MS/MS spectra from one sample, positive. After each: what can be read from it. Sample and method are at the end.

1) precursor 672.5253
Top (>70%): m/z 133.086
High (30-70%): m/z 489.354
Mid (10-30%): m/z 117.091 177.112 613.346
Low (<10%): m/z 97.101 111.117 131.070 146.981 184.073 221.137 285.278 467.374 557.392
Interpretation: [M+NH4]+ of C34H70O11; a weak lead is CCCCCCCCCCCCCCOCCOCCOCCOCCOCCOCCOCCOCCOCCOCCO or something close to it. Class: Organooxygen compounds. (p = 0.52). Elutes at 1395 s.
Peak assignments: m/z 97.101 C7H13+; m/z 117.091 C6H13O2+; m/z 133.086 C6H13O3+; m/z 177.112 C8H17O4+
Ranked candidates for C34H70O11 [M+NH4]+: CCCCCCCCCCCCCCOCCOCCOCCOCCOCCOCCOCCOCCOCCOCCO: 52%; something else: 48%

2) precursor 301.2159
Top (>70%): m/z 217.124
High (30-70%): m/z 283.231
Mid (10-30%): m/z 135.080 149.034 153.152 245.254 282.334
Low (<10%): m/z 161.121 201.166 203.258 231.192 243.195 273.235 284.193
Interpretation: The ion is C20H29O2+. A better scan would help confirm this. Elutes at 1334 s.

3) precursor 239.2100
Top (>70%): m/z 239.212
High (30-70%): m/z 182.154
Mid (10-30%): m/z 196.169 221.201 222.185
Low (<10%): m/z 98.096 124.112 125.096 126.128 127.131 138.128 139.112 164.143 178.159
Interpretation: Likely formula C14H26N2O ([M+H]+, ion C14H27N2O+). (p = 0.72). Elutes at 1389 s.
Peak assignments: m/z 98.096 C6H12N+ loss of C8H15NO; m/z 124.112 C8H14N+ loss of C6H13NO; m/z 125.096 C8H13O+ loss of C6H14N2; m/z 126.128 C8H16N+ loss of C6H11NO; m/z 138.128 C9H16N+ loss of C5H11NO; m/z 139.112 C9H15O+ loss of C5H12N2; m/z 164.143 C11H18N+ loss of C3H9NO; m/z 178.159 C12H20N+ loss of C2H7NO; m/z 182.154 C11H20NO+ loss of C3H7N; m/z 196.169 C12H22NO+ loss of C2H5N; m/z 221.201 C14H25N2+ loss of H2O; m/z 222.185 C14H24NO+ loss of NH3; m/z 239.212 precursor

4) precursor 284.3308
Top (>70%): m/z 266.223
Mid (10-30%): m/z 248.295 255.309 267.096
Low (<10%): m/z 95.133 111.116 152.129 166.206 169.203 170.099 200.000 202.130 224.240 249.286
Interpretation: Tentative composition C19H42N+. Much of the strong signal is not assigned to this ion. Elutes at 1404 s.

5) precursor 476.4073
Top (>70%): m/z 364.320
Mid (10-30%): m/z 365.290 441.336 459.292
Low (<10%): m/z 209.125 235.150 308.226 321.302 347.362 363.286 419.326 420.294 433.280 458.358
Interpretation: Tentative formulas, best first: C30H54NO3+ (score 0.11, explains 34%). Elutes at 1353 s.

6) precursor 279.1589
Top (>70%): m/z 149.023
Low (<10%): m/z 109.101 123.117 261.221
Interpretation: Likely formula C16H22O4 ([M+H]+, ion C16H23O4+). Class: Benzene and substituted derivatives. (p = 0.99). Elutes at 1369 s.
Peak assignments: m/z 149.023 C8H5O3+ loss of C8H18O
Ranked candidates for C16H22O4 [M+H]+: Dibutyl phthalate, CCCCOC(=O)c1ccccc1C(=O)OCCCC: 30%; Diisobutyl phthalate, CC(C)COC(=O)c1ccccc1C(=O)OCC(C)C: 7%; MEHP, CCCCC(CC)COC(=O)c1ccccc1C(=O)O: 5%; something else: 58%

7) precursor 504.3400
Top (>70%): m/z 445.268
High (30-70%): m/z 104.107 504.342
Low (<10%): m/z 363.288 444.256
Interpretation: Likely formula C24H52NO6P ([M+Na]+, ion C24H52NNaO6P+). Class: Glycerophospholipids. (p = 0.99). Elutes at 1336 s.
Peak assignments: m/z 104.107 C5H14NO+; m/z 445.268 C21H43NaO6P+ loss of C3H9N; m/z 504.342 precursor

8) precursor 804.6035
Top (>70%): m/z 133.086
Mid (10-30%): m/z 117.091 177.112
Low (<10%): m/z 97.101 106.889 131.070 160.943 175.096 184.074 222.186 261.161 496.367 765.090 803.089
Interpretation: Likely formula C40H82O14 ([M+NH4]+, ion C40H86NO14+). Class: Organooxygen compounds. (p = 0.84). Elutes at 1340 s.
Peak assignments: m/z 97.101 C7H13+; m/z 117.091 C6H13O2+; m/z 131.070 C6H11O3+; m/z 133.086 C6H13O3+; m/z 177.112 C8H17O4+
Ranked candidates for C40H82O14 [M+NH4]+: CCCCCCCCCCCCCCOCCOCCOCCOCCOCCOCCOCCOCCOCCOCCOCCOCCOCCO: 51%; something else: 49%

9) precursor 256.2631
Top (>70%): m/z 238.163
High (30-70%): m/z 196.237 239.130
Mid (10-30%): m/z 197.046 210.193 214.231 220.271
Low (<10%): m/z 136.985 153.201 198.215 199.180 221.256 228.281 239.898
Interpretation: Tentative composition C16H34NO+. Much of the strong signal is not assigned to this ion. Elutes at 1412 s.

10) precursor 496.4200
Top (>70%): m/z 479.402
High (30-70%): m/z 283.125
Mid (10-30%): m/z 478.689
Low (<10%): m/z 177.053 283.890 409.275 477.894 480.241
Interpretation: The ion is C26H58NO7+. A better scan would help confirm this. Much of the strong signal is not assigned to this ion. Elutes at 1415 s.

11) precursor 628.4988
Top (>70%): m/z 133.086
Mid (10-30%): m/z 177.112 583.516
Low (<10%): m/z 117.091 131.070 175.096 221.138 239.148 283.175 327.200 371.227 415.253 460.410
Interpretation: [M+NH4]+ of C32H66O10; a weak lead is CCCCCCCCCCCCCCOCCOCCOCCOCCOCCOCCOCCOCCOCCO or something close to it. Class: Organooxygen compounds. (p = 0.51). Elutes at 1353 s.
Peak assignments: m/z 133.086 C6H13O3+; m/z 177.112 C8H17O4+; m/z 415.253 C18H39O10+
Ranked candidates for C32H66O10 [M+NH4]+: CCCCCCCCCCCCCCOCCOCCOCCOCCOCCOCCOCCOCCOCCO: 51%; something else: 49%

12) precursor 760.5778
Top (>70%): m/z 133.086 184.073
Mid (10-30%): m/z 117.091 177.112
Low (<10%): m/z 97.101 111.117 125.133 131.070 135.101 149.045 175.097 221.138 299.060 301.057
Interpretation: By mass alone: 133.086 C6H13O3+, 117.091 C6H13O2+. Often a marker: 133.086 (polyethylene glycol unit); isomers are possible. Elutes at 1347 s.

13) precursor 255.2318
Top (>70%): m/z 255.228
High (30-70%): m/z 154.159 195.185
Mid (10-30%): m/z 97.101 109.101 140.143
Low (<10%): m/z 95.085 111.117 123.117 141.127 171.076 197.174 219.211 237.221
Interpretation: Precursor loses H2O to 237.221, 2 H2O to 219.211. By mass alone: 141.127 C9H17O+, 123.117 C9H15+, 111.117 C8H15+, 109.101 C8H13+, 97.101 C7H13+, 95.085 C7H11+. Elutes at 1350 s.

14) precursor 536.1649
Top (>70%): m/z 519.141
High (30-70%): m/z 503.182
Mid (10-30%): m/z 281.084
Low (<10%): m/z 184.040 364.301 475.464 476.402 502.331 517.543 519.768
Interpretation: Reads as siloxane background ion. A better scan would help confirm this. (p = 0.93). Elutes at 1358 s.

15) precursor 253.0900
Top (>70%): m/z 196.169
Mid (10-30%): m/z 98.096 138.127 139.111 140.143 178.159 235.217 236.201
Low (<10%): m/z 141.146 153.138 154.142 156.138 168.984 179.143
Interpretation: By mass alone: 139.111 C9H15O+. Elutes at 1399 s.

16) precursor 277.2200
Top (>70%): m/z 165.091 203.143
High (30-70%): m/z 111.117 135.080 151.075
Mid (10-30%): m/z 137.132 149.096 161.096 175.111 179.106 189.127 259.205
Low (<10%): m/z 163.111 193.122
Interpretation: No annotation. Elutes at 1358 s.

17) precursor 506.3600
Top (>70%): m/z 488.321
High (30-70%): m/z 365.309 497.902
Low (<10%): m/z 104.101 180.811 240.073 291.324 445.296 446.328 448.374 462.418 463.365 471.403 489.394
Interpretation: The ion is C26H53NO6P+. A better scan would help confirm this. Elutes at 1397 s.

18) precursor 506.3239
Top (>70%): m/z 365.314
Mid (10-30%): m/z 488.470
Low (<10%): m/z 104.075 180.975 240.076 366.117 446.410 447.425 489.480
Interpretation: The ion is C25H49NO7P+. A better scan would help confirm this. Elutes at 1331 s.

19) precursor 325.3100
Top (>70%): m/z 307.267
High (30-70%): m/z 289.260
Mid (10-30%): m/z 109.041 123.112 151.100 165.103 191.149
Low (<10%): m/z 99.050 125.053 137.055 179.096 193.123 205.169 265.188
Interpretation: The ion is C21H41O2+. A better scan would help confirm this. Much of the strong signal is not assigned to this ion. Elutes at 1381 s.

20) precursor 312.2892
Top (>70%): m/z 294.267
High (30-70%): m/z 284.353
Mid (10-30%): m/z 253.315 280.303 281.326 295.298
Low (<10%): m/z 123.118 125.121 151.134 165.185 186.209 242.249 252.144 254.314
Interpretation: Tentative composition C19H38NO2+. Elutes at 1361 s.

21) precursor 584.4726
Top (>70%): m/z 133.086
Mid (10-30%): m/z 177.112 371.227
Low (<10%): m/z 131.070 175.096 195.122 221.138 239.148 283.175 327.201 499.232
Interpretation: Tentative composition C30H66NO9+. Class: Organooxygen compounds. (p = 0.66). Elutes at 1374 s.
Peak assignments: m/z 133.086 C6H13O3+; m/z 177.112 C8H17O4+; m/z 327.201 C14H31O8+; m/z 371.227 C16H35O9+
Ranked candidates for C30H62O9 [M+NH4]+: CCCCCCCCCCCCCCOCCOCCOCCOCCOCCOCCOCCOCCO: 47%; something else: 53%

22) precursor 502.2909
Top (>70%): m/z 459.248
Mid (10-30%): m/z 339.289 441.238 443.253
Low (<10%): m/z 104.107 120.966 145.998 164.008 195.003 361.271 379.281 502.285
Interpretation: Probably LPE 18:1, C23H46NO7P, as [M+Na]+. (p = 0.83). Elutes at 1309 s.
Peak assignments: m/z 104.107 C5H14NO+; m/z 339.289 C21H39O3+ loss of C2H7NNaO4P; m/z 441.238 C21H39NaO6P+ loss of C2H7NO; m/z 459.248 C21H41NaO7P+ loss of C2H5N; m/z 502.285 precursor

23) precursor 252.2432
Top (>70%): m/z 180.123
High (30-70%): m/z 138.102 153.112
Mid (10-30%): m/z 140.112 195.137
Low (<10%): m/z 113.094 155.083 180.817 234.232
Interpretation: The ion is C15H30N3+. A better scan would help confirm this. Much of the strong signal is not assigned to this ion. Elutes at 1320 s.

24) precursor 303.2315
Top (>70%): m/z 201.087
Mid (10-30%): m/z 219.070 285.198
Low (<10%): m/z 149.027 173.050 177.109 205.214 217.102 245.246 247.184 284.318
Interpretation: Tentative composition C20H31O2+. A better scan would help confirm this. Much of the strong signal is not assigned to this ion. Elutes at 1410 s.

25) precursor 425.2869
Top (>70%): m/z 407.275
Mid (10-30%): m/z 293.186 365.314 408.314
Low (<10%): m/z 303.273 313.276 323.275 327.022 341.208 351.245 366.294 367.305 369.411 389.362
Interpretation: Precursor loses H2O to 407.275. Elutes at 1385 s.

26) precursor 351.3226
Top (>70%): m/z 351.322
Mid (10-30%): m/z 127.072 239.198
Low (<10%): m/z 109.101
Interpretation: Likely formula C19H38N6 ([M+H]+, ion C19H39N6+). (p = 0.80). Elutes at 1402 s.
Peak assignments: m/z 239.198 C11H23N6+ loss of C8H16; m/z 351.322 precursor
Ranked candidates for C19H38N6 [M+H]+: CC(C)(C)CC(C)(C)Nc1nc(N)nc(NC(C)(C)CC(C)(C)C)n1 (in silico): 18%; something else: 82%

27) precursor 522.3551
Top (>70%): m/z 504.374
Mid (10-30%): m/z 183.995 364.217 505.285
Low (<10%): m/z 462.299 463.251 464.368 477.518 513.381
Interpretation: The ion is C26H53NO7P+. A better scan would help confirm this. Much of the strong signal is not assigned to this ion. Elutes at 1325 s.

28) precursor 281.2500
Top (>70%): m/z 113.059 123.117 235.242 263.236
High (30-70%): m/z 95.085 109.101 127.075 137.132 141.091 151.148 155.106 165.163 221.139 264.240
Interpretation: Unknown. Elutes at 1356 s.

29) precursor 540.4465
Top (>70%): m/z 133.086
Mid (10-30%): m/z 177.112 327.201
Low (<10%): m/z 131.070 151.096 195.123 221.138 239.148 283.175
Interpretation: Likely formula C28H58O8 ([M+NH4]+, ion C28H62NO8+). Class: Organooxygen compounds. (p = 0.84). Elutes at 1388 s.
Peak assignments: m/z 239.148 C10H23O6+; m/z 283.175 C12H27O7+; m/z 327.201 C14H31O8+
Ranked candidates for C28H58O8 [M+NH4]+: CCCCCCCCCCCCCCOCCOCCOCCOCCOCCOCCOCCO: 32%; CCCCCCCCCCCCC(C)OCCOCCOCCOCCOCCOCCOCCO (in silico): 3%; something else: 65%

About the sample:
Source: Homo sapiens
MS platform: LTQ Orbitrap Velos
Material: primary human airway epithelial cells
Treatment: icMERS-CoV infection
Time: 0 h
Method: lipidomics, positive mode, LTQ Orbitrap Velos, HSS T3 column
Extract: MPLEx chloroform/methanol, organic phase
Study: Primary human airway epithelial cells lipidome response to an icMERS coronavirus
